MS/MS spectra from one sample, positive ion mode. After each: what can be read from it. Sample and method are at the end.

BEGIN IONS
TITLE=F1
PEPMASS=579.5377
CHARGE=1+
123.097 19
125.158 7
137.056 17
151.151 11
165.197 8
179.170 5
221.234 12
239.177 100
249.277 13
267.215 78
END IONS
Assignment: Ion formula C37H71O4+; adduct and structure open. A better scan would help confirm this. Retention time: 24.4 min.

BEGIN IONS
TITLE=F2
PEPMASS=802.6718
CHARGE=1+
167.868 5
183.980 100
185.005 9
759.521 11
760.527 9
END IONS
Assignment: Tentative composition C46H93NO7P+. A better scan would help confirm this. Retention time: 24.1 min.

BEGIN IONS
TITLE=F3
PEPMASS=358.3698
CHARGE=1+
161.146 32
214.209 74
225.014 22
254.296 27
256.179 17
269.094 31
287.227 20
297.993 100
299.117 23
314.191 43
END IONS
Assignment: Tentative composition C22H48NO2+. Some main peaks are unassigned, so the spectrum may be mixed. Retention time: 24.2 min.

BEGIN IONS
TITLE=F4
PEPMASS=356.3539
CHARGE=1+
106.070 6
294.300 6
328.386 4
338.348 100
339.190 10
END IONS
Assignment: Tentative composition C22H46NO2+. Retention time: 24.6 min.

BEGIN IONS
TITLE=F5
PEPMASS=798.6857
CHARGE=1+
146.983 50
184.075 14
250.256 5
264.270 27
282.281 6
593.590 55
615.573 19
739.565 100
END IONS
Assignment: Tentative composition C47H92NO8+. A better scan would help confirm this. Retention time: 24.2 min.

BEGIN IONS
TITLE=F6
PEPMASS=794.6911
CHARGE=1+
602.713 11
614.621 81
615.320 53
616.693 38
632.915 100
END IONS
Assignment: Tentative composition C48H92NO7+. Some main peaks are unassigned, so the spectrum may be mixed. Retention time: 24.6 min.

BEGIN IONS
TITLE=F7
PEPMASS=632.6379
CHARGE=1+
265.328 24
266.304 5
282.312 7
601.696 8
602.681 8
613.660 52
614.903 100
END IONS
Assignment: Ion formula C42H82NO2+; adduct and structure open. A better scan would help confirm this. Some main peaks are unassigned, so the spectrum may be mixed. Retention time: 24.6 min.

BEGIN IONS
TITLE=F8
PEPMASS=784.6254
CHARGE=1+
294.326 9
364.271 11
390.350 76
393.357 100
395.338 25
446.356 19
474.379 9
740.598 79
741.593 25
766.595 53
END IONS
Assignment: Ion formula C45H87NO7P+; adduct and structure open. A better scan would help confirm this. Retention time: 24.3 min.

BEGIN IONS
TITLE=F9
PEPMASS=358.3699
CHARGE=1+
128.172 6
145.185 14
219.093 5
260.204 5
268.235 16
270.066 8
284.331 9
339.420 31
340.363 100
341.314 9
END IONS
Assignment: Tentative composition C22H48NO2+. Retention time: 24.3 min.

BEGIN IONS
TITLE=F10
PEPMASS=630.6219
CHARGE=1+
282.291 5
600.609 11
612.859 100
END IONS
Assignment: Ion formula C42H80NO2+; adduct and structure open. A better scan would help confirm this. Some main peaks are unassigned, so the spectrum may be mixed. Retention time: 24.6 min.

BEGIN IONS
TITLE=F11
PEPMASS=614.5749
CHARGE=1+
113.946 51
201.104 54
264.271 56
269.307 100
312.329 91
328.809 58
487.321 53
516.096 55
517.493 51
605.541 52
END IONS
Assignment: Tentative composition C37H76NO5+. Retention time: 24.4 min.

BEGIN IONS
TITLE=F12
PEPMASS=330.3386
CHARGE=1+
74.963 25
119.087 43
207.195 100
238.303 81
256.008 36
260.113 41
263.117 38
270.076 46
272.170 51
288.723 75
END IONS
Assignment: Tentative composition C20H44NO2+. Some main peaks are unassigned, so the spectrum may be mixed. Retention time: 24.5 min.

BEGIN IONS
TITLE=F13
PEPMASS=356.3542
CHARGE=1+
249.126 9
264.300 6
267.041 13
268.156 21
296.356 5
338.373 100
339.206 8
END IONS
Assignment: Ion formula C22H46NO2+; adduct and structure open. Some main peaks are unassigned, so the spectrum may be mixed. Retention time: 24.4 min.

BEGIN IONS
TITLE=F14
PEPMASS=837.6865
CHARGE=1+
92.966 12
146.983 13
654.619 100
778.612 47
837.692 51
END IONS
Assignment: Probably SM 42:1;O2, C47H95N2O6P, as [M+Na]+. Confidence 0.82. Retention time: 24.6 min.

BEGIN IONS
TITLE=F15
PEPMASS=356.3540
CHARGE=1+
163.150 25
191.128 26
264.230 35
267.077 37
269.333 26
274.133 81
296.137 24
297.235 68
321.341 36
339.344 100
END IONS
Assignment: Tentative composition C22H46NO2+. Retention time: 24.3 min.

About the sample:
Source: Homo sapiens
Acquired on: LTQ Orbitrap Velos
Sample: time: 48 h; treatment: viral protein NSP1 plasmid; strain: HEK293T; material: cells
Project: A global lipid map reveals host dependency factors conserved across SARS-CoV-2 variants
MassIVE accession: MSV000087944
